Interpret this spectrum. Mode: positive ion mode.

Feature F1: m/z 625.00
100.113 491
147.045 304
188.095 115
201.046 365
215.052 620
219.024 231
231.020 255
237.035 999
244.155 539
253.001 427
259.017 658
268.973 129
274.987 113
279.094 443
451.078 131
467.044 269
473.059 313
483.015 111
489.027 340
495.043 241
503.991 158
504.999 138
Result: Likely inorganic or metal-containing ion. A better scan would help confirm this. Estimated probability 0.78. Eluted at 93 s.

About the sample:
Source given for the study: cover crops
Preparation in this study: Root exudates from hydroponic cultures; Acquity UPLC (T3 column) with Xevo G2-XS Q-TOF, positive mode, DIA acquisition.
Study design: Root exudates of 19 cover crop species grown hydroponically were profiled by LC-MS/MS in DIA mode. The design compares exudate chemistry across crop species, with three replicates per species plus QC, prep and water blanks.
Material: root exudate
Setting: hydroponic
Method: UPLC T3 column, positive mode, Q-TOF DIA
Project: CoverCrop RootExudates LCMS/MS DIA
Keywords: cover crops, root exudates
Accession: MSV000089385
